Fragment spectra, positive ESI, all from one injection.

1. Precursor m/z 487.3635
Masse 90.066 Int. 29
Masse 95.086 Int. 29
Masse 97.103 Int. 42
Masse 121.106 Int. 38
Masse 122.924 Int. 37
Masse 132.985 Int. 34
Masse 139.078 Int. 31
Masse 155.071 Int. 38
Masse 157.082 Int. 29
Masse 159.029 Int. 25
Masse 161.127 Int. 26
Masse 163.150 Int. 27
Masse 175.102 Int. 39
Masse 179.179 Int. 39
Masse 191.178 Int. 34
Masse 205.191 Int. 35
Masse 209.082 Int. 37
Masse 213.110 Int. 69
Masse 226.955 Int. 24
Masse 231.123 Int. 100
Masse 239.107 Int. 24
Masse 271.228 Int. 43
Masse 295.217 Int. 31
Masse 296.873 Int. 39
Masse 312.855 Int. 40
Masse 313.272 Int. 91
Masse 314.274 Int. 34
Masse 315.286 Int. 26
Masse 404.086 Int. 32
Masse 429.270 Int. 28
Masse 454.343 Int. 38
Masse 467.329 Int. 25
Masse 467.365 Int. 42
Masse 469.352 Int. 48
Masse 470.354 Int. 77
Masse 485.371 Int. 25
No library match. No formula scored well. Precursor loses H2O to 469.352. Small ions: 95.086 C7H11+. RT = 7.9 min

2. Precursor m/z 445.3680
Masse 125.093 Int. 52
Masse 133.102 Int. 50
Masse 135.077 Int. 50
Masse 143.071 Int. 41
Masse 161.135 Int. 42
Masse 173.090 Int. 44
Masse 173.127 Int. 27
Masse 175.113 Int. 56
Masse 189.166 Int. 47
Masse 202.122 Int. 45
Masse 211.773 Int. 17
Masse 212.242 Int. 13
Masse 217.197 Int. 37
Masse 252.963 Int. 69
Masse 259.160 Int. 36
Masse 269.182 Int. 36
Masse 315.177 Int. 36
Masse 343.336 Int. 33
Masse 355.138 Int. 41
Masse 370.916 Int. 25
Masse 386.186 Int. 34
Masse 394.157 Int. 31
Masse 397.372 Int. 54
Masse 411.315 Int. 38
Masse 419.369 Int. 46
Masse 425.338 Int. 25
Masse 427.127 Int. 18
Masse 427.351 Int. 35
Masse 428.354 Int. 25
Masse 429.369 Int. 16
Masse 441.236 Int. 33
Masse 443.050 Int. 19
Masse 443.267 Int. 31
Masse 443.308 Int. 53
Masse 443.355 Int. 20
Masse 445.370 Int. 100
Tentative composition C29H49O3+. Some main peaks are unassigned, so the spectrum may be mixed. RT = 8.0 min

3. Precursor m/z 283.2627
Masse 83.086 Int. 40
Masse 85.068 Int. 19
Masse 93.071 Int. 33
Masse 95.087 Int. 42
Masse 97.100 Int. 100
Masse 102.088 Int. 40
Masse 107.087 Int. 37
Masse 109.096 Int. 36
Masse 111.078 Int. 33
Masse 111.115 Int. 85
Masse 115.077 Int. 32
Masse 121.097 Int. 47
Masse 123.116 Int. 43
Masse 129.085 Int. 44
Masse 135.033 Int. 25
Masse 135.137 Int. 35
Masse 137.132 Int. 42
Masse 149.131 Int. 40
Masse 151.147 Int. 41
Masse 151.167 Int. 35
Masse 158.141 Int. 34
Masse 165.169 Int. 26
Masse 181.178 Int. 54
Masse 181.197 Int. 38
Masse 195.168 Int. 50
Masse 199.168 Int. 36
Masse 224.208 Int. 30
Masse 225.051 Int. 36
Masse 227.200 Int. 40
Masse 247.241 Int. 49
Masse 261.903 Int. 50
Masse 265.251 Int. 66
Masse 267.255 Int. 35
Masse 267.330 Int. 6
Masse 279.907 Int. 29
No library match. Ranked ion formulas (unconfirmed): C18H35O2+ (57% of fragment height). Top candidate: [M+H]+ of C18H34O2. Assuming C18H35O2+: main product ions: 265.251 C18H33O+, 247.241 C18H31+, 227.200 C14H27O2+, 199.168 C12H23O2+, 151.147 C11H19+, 137.132 C10H17+, 123.116 C9H15+, 111.115 C8H15+, 97.100 C7H13+, 95.087 C7H11+, 93.071 C7H9+, 83.086 C6H11+. Precursor loses H2O to 265.251, 2 H2O to 247.241, C4H8 to 227.200. RT = 8.0 min

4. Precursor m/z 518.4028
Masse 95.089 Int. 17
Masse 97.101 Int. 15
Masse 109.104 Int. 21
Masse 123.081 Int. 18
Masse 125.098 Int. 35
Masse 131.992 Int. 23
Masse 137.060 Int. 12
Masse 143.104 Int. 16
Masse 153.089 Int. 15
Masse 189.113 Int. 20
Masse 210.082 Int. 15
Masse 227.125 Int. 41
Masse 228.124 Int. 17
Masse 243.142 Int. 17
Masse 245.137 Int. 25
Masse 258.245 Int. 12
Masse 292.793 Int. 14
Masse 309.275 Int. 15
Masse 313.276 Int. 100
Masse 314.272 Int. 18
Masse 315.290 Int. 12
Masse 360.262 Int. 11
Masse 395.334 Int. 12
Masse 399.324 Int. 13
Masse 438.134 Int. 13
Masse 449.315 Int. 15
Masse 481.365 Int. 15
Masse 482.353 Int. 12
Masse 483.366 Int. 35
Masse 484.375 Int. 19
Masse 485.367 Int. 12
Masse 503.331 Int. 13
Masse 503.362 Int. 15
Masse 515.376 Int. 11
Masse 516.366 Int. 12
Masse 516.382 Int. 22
Composition C28H56NO7+; not identified further. This scan alone may not settle the call. Some main peaks are unassigned, so the spectrum may be mixed. RT = 8.0 min

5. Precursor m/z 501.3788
Masse 95.085 Int. 34 = C7H11+
Masse 97.102 Int. 19 = C7H13+
Masse 104.968 Int. 25
Masse 109.102 Int. 18 = C8H13+
Masse 125.097 Int. 50 = C8H13O+
Masse 135.114 Int. 21
Masse 143.092 Int. 19
Masse 151.074 Int. 18 = C9H11O2+
Masse 151.111 Int. 18 = C10H15O+
Masse 171.103 Int. 19
Masse 179.107 Int. 18 = C11H15O2+
Masse 189.116 Int. 25
Masse 216.053 Int. 17
Masse 216.091 Int. 21
Masse 219.205 Int. 21
Masse 225.112 Int. 21 = C12H17O4+
Masse 227.129 Int. 47 = C12H19O4+
Masse 227.161 Int. 21
Masse 228.135 Int. 40
Masse 228.140 Int. 24
Masse 228.151 Int. 25
Masse 239.246 Int. 17
Masse 240.169 Int. 19
Masse 245.140 Int. 85 = C12H21O5+
Masse 246.141 Int. 36
Masse 246.167 Int. 20
Masse 258.255 Int. 25
Masse 296.992 Int. 17
Masse 313.271 Int. 100 = C19H37O3+
Masse 314.286 Int. 21
Masse 329.261 Int. 17
Masse 340.281 Int. 18
Masse 483.367 Int. 46 = C28H51O6+ (loss of H2O)
Masse 484.372 Int. 20
Masse 485.386 Int. 21
Masse 499.325 Int. 18
Tentative composition C28H53O7+. RT = 8.0 min

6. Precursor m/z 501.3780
Masse 92.050 Int. 9
Masse 95.086 Int. 17 = C7H11+
Masse 98.107 Int. 10
Masse 125.096 Int. 30 = C8H13O+
Masse 126.096 Int. 9
Masse 139.163 Int. 9
Masse 171.099 Int. 22
Masse 183.142 Int. 9
Masse 186.168 Int. 11
Masse 189.111 Int. 42 = C9H17O4+
Masse 195.193 Int. 8
Masse 210.121 Int. 9
Masse 227.126 Int. 74 = C12H19O4+
Masse 227.163 Int. 11 = C13H23O3+
Masse 228.129 Int. 9
Masse 229.127 Int. 10
Masse 239.245 Int. 10
Masse 245.140 Int. 100 = C12H21O5+
Masse 245.183 Int. 9
Masse 246.141 Int. 15
Masse 247.138 Int. 10
Masse 263.152 Int. 9
Masse 272.201 Int. 9
Masse 277.279 Int. 10
Masse 313.272 Int. 67 = C19H37O3+
Masse 314.277 Int. 30
Masse 331.280 Int. 8
Masse 362.102 Int. 10
Masse 437.298 Int. 9
Masse 467.393 Int. 8
Masse 481.350 Int. 18
Masse 482.357 Int. 9
Masse 483.208 Int. 9
Masse 483.369 Int. 48 = C28H51O6+ (loss of H2O)
Masse 484.372 Int. 35
Masse 486.372 Int. 8
Tentative composition C28H53O7+. RT = 8.0 min

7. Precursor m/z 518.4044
Masse 81.067 Int. 7
Masse 97.099 Int. 6
Masse 98.111 Int. 6
Masse 120.065 Int. 7
Masse 123.082 Int. 9 = C8H11O+
Masse 123.114 Int. 7
Masse 125.095 Int. 17 = C8H13O+
Masse 125.131 Int. 9 = C9H17+
Masse 133.100 Int. 6 = C10H13+
Masse 135.119 Int. 8
Masse 151.077 Int. 7 = C9H11O2+
Masse 153.092 Int. 6 = C9H13O2+
Masse 171.101 Int. 20 = C9H15O3+
Masse 189.112 Int. 38 = C9H17O4+
Masse 226.766 Int. 7
Masse 227.126 Int. 73 = C12H19O4+
Masse 228.131 Int. 11
Masse 237.150 Int. 6
Masse 243.135 Int. 6
Masse 245.137 Int. 46 = C12H21O5+
Masse 246.137 Int. 9
Masse 275.260 Int. 7
Masse 312.318 Int. 9
Masse 313.274 Int. 49 = C19H37O3+
Masse 313.319 Int. 7
Masse 314.278 Int. 11
Masse 369.979 Int. 8
Masse 373.236 Int. 6
Masse 436.338 Int. 7
Masse 463.375 Int. 7
Masse 481.350 Int. 17
Masse 482.361 Int. 18
Masse 483.367 Int. 100 = C28H51O6+ (loss of H2O + NH3)
Masse 483.461 Int. 8
Masse 484.373 Int. 28
Masse 516.363 Int. 11
Tentative composition C28H56NO7+. RT = 8.1 min

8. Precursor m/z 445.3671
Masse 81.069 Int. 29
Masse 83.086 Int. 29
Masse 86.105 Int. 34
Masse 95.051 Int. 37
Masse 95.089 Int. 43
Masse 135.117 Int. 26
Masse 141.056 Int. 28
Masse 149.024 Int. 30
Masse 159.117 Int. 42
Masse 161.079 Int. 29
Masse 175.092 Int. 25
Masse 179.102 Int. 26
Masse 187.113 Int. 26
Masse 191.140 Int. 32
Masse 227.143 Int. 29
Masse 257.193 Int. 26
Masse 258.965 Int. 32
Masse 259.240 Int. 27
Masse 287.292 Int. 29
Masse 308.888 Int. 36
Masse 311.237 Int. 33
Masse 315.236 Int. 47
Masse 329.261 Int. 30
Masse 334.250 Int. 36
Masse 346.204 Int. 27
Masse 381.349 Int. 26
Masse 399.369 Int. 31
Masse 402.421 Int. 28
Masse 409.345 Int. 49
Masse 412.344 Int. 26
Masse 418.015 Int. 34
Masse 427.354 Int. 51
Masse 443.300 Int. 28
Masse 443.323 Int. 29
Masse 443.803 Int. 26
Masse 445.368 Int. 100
Tentative composition C29H49O3+. Some main peaks are unassigned, so the spectrum may be mixed. RT = 8.1 min

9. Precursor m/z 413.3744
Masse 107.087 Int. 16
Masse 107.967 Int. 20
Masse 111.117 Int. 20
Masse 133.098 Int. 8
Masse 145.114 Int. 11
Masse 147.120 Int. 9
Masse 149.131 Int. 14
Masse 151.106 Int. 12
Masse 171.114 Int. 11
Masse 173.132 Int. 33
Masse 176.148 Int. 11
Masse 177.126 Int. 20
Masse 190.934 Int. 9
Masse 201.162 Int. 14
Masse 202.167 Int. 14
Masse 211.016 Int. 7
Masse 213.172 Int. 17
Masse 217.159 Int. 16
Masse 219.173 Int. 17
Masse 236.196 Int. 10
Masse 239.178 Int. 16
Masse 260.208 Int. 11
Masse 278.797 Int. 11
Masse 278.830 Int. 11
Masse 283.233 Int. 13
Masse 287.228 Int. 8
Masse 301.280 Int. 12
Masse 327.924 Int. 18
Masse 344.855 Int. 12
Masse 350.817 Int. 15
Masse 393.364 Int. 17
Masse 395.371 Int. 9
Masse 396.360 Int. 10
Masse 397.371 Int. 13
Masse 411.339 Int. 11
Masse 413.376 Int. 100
Composition C29H49O+; not identified further. This scan alone may not settle the call. Some main peaks are unassigned, so the spectrum may be mixed. RT = 8.2 min

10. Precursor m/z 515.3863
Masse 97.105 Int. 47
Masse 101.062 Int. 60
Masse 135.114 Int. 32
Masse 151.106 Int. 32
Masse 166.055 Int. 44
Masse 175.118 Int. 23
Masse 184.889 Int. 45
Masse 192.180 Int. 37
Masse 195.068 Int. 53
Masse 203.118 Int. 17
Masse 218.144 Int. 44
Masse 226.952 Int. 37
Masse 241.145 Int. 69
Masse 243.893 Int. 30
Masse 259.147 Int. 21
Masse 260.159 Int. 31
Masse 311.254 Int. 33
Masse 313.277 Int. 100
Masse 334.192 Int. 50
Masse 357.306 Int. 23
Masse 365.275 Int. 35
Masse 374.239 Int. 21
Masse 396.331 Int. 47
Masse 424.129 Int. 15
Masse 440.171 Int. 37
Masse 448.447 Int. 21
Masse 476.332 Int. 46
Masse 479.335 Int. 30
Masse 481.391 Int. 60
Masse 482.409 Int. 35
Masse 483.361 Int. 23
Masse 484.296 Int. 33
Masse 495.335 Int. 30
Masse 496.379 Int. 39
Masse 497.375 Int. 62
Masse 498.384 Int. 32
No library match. No formula scored well. Precursor loses H2O to 497.375, CH4O to 483.361. RT = 8.2 min

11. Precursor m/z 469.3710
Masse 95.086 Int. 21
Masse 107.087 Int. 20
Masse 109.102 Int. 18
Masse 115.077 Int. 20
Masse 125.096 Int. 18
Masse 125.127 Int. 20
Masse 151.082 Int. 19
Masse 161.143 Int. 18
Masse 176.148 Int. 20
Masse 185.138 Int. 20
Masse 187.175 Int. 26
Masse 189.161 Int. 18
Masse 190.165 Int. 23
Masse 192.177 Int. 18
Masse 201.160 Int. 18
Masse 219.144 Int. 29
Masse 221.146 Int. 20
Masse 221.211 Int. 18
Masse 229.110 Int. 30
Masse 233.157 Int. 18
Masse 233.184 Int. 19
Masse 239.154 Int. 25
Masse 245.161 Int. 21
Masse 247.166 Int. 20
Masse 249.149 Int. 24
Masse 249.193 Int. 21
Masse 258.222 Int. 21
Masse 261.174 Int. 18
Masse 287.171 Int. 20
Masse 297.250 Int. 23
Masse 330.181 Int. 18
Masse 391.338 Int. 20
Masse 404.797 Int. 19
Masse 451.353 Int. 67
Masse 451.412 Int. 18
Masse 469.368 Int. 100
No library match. No formula scored well. Small ions: 109.102 C8H13+, 107.087 C8H11+, 95.086 C7H11+. RT = 8.3 min

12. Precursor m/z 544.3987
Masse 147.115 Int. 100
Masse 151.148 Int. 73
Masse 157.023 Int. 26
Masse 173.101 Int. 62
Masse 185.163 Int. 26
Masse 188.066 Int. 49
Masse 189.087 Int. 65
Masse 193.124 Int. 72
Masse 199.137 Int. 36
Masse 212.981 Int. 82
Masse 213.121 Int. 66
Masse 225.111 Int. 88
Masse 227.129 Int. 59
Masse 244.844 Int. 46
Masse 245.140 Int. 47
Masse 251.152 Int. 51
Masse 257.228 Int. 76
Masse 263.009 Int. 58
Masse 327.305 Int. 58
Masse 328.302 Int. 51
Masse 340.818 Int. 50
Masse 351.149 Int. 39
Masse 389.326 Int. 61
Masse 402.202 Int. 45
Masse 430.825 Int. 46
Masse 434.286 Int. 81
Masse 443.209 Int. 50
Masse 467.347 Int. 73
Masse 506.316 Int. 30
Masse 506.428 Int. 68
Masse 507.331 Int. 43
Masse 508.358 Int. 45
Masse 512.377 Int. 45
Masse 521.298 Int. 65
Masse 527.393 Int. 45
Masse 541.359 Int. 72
Tentative composition C33H54NO5+. RT = 8.4 min

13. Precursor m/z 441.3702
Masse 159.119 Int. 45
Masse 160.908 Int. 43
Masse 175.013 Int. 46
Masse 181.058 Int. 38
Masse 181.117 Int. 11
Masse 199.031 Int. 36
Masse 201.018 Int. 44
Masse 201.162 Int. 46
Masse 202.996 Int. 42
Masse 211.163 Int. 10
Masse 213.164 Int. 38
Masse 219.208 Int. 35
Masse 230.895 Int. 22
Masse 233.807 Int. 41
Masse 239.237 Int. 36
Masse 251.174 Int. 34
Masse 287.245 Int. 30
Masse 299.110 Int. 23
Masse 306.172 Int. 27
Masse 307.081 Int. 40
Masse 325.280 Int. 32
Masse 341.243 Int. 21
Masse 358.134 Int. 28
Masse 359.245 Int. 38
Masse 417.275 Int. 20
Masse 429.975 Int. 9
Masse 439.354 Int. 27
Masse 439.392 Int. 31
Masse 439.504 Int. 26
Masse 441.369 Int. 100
Tentative composition C30H49O2+. This scan alone may not settle the call. Some main peaks are unassigned, so the spectrum may be mixed. RT = 8.4 min

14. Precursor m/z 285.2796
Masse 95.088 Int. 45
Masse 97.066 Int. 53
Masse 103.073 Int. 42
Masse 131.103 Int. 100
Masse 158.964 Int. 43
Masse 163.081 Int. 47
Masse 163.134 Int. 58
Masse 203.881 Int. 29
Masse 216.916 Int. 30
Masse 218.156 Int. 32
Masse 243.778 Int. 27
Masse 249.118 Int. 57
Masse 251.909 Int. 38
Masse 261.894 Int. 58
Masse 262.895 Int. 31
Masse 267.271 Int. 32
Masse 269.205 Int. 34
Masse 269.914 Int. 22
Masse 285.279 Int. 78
Tentative composition C18H37O2+. This scan alone may not settle the call. Some main peaks are unassigned, so the spectrum may be mixed. RT = 8.5 min

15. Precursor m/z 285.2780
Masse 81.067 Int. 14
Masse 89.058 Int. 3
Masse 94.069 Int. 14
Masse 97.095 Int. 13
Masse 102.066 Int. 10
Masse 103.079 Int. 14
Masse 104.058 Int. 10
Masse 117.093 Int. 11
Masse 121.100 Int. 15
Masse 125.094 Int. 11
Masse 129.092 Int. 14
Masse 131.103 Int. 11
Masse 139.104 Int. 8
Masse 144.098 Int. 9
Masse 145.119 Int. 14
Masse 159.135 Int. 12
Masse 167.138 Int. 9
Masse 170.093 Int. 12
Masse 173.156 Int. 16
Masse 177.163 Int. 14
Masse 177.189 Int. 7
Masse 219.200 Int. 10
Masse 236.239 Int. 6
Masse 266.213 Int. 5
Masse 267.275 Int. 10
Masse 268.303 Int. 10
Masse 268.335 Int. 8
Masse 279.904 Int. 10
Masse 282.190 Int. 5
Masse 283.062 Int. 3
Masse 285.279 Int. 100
Tentative composition C18H37O2+. This scan alone may not settle the call. Some main peaks are unassigned, so the spectrum may be mixed. RT = 8.5 min

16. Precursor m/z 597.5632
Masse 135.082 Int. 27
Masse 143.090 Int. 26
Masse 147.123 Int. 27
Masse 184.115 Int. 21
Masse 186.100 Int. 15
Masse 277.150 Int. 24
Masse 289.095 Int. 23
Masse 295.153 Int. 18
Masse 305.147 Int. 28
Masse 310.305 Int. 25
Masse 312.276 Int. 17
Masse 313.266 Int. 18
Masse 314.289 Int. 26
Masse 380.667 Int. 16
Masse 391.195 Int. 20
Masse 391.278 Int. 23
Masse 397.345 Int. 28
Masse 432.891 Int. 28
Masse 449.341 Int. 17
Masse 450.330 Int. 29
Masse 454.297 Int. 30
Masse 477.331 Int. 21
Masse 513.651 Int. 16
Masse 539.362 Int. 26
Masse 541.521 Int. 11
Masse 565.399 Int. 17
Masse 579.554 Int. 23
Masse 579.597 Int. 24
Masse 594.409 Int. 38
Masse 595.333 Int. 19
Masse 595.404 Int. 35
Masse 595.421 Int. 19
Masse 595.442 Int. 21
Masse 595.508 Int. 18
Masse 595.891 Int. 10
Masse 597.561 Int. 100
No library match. No formula scored well. Precursor loses H2O to 579.554. Small ions: 147.123 C5H15N4O+. RT = 8.5 min

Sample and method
MS platform: maXis
Sample: method: C18 positive ESI, maXis Q-TOF; run type: blank
Project: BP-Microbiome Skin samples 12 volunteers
